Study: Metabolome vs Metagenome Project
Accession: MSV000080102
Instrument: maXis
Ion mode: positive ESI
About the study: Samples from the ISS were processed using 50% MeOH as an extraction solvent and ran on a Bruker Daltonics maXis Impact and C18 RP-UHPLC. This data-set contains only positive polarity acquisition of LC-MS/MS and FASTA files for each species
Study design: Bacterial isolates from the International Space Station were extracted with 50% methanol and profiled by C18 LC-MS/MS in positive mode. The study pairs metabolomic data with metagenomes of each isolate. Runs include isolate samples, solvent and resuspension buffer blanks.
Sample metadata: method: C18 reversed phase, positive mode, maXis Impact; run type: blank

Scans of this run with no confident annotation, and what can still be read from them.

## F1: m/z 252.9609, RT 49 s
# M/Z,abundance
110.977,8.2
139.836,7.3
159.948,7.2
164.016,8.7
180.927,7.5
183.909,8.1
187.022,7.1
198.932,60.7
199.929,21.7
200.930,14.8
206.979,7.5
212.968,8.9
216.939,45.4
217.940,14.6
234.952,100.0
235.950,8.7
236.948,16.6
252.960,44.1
Likely inorganic or metal-containing ion. Estimated probability 0.65.

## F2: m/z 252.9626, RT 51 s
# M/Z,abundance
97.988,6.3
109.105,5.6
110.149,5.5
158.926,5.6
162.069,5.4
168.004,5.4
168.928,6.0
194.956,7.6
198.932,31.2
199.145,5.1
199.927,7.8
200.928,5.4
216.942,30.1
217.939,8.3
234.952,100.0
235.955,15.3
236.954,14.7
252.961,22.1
Likely inorganic or metal-containing ion. Estimated probability 0.65.

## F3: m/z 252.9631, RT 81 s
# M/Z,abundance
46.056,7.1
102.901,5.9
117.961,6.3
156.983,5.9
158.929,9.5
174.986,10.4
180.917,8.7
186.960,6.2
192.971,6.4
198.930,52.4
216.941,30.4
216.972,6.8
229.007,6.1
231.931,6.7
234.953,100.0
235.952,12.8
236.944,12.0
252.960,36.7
Likely inorganic or metal-containing ion. Estimated probability 0.65.

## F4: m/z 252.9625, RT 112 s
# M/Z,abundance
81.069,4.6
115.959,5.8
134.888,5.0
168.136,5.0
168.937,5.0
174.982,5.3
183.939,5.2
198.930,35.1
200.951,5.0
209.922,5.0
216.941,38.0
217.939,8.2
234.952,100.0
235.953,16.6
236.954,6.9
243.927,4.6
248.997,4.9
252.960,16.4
Likely inorganic or metal-containing ion. Estimated probability 0.65.

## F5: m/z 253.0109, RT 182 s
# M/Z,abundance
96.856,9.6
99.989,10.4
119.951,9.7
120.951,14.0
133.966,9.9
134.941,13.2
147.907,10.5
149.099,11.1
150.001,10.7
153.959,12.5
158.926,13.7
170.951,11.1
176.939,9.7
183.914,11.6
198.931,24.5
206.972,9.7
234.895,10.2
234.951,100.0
Likely inorganic or metal-containing ion. Estimated probability 0.65.

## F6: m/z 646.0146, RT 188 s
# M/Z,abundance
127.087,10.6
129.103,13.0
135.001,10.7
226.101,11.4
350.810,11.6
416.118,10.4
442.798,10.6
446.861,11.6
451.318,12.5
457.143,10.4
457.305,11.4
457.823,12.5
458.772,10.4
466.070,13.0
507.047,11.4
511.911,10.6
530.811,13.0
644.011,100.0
No confident formula. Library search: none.

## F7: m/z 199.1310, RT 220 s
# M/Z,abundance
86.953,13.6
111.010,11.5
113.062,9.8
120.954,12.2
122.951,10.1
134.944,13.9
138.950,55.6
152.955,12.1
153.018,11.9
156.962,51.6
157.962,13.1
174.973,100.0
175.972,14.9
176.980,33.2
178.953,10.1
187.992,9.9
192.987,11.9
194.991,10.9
No confident formula. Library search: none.

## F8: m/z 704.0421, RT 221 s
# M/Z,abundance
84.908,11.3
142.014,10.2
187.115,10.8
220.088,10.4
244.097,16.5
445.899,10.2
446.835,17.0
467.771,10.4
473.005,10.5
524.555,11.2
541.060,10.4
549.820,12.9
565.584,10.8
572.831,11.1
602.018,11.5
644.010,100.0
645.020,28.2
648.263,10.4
No confident formula. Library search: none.

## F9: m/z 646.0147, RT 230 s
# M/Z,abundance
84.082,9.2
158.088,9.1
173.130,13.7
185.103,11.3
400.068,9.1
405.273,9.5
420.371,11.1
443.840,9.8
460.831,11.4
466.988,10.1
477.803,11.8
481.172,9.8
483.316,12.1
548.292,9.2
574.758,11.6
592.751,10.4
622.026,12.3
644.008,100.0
No confident formula. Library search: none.

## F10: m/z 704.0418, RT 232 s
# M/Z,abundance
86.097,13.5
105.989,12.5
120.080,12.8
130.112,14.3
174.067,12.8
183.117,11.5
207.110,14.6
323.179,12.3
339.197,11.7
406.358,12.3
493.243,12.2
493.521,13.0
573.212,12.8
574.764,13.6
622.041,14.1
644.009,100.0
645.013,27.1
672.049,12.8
No confident formula. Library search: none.

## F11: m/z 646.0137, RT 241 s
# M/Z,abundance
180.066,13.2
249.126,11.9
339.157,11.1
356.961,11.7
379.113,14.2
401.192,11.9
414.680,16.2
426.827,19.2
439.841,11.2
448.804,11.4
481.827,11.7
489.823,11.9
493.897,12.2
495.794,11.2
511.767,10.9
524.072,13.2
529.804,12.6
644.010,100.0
No confident formula. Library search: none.

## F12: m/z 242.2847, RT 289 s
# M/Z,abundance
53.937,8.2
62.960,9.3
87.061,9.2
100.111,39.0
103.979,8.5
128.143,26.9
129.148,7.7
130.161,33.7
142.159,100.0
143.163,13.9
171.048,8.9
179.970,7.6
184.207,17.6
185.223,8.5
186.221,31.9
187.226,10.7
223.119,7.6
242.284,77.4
Ion formula C16H36N+; adduct and structure open. Likely class: Organonitrogen compounds. This scan alone may not settle the call. Estimated probability 0.98.
Fragment ions: 100.111: C6H14N+; 128.143: C8H18N+; 142.159: C9H20N+; 184.207: C12H26N+ (C4H10 lost); 186.221: C12H28N+ (C4H8 lost); 242.284: precursor

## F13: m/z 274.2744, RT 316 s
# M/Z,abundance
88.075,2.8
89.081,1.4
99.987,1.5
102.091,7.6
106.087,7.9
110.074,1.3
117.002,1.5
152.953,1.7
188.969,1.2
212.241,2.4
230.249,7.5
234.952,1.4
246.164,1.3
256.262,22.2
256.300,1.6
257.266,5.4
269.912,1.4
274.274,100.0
Ion formula C16H36NO2+; adduct and structure open. Estimated probability 0.99.
Fragment ions: 88.075: C4H10NO+; 102.091: C5H12NO+; 230.249: C14H32NO+ (C2H4O lost); 256.262: C16H34NO+ (H2O lost); 274.274: precursor
Possible structures (probability): Palmitic acid, CCCCCCCCCCCCCCCC(=O)O as [M+NH4]+: 30%; Lauryldiethanolamine, CCCCCCCCCCCCN(CCO)CCO as [M+H]+: 18%; none of these: 52%

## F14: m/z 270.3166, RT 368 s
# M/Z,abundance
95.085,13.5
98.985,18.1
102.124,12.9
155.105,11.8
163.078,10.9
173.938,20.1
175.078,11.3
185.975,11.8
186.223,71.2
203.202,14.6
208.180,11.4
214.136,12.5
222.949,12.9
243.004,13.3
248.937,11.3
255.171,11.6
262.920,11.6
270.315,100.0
Ion formula C18H40N+; adduct and structure open. This scan alone may not settle the call. Much of the strong signal is not assigned to this ion.

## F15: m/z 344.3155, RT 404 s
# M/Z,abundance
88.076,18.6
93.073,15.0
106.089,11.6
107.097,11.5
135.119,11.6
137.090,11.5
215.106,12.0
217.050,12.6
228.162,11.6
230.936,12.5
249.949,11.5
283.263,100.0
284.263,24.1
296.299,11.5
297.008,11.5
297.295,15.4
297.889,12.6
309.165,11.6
Tentative composition C20H42NO3+. Much of the strong signal is not assigned to this ion.

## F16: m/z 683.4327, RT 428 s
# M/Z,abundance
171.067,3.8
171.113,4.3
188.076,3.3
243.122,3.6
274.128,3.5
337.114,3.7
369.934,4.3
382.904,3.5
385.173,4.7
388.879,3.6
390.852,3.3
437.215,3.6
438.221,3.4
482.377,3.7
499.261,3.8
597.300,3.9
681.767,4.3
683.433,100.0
Tentative composition C35H64NaO11+. Another ion of the same compound would help confirm this.

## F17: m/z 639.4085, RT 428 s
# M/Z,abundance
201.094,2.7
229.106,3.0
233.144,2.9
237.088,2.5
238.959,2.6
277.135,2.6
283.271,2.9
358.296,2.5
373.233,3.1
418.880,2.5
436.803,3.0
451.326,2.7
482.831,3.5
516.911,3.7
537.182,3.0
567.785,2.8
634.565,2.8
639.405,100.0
Ion formula C33H60NaO10+; adduct and structure open. Another ion of the same compound would help confirm this.

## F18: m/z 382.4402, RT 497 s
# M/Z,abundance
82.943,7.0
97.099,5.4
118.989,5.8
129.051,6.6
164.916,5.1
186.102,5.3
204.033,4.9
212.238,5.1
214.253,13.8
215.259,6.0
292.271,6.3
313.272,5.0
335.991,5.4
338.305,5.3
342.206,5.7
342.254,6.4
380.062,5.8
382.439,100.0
Tentative composition C26H56N+.

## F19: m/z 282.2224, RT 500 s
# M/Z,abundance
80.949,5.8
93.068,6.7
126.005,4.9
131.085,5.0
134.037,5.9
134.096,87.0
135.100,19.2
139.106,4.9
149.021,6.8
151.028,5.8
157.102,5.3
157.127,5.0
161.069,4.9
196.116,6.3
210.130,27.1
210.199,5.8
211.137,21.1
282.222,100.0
Tentatively DBDPA, CC(C)(C)c1ccc(Nc2ccc(C(C)(C)C)cc2)cc1 or a related isomer (C20H27N, [M+H]+). Estimated probability 0.58.
Fragment ions: 131.085: C10H11+; 134.096: C9H12N+; 282.222: precursor
Possible structures for C20H27N [M+H]+ (probability): DBDPA, CC(C)(C)c1ccc(Nc2ccc(C(C)(C)C)cc2)cc1: 34%; N-phenyl-4-(2,4,4-trimethylpentan-2-yl)aniline, CC(C)(C)CC(C)(C)c1ccc(Nc2ccccc2)cc1: 16%; none of these: 50%

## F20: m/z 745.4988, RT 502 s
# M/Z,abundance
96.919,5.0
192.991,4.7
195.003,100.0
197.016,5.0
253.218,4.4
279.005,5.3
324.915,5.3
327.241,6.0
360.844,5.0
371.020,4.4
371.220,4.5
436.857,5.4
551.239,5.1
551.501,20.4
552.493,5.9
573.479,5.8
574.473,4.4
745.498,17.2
Ion C38H75NaO10P+, likely [M+Na]+ of C38H75O10P; structure open. Likely class: Glycerophospholipids. Estimated probability 0.90.
Fragment ions: 192.991: C5H6O6P+; 195.003: C3H9NaO6P+; 745.498: precursor

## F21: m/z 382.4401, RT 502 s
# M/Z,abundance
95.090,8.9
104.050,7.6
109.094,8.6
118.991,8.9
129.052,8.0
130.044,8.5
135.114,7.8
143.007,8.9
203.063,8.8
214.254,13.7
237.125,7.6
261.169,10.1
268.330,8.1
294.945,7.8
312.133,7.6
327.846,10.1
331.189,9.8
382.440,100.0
Tentative composition C26H56N+.

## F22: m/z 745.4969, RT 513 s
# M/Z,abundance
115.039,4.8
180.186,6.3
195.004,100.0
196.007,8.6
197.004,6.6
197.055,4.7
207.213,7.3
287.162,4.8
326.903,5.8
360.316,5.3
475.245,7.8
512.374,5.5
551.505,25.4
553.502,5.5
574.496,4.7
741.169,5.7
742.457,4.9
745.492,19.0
Tentative composition C38H75NaO10P+.
Fragment ions: 115.039: C5H7O3+; 475.245: C21H41NaO8P+; 551.505: C35H67O4+; 745.492: precursor

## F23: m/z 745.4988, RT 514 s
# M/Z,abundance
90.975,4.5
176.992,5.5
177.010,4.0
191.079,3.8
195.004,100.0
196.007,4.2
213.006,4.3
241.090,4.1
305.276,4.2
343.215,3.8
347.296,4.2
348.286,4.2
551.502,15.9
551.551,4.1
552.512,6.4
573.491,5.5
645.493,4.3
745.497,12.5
Tentative composition C38H75NaO10P+.
Fragment ions: 176.992: C3H7NaO5P+; 573.491: C37H65O4+; 745.497: precursor

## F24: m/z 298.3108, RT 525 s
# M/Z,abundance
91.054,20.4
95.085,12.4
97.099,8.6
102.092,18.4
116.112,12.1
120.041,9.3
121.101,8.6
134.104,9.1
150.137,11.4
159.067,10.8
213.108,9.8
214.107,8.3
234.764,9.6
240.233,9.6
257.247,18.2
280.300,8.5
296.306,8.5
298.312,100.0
Precursor loses H2O to 280.300. No confident formula. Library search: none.

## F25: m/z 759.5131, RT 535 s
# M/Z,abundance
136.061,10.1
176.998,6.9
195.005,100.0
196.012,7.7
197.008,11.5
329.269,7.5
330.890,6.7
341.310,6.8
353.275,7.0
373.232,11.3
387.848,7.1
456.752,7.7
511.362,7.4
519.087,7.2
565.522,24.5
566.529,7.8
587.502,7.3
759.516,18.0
Tentative composition C39H77NaO10P+.
Fragment ions: 329.269: C19H37O4+; 565.522: C36H69O4+; 759.516: precursor
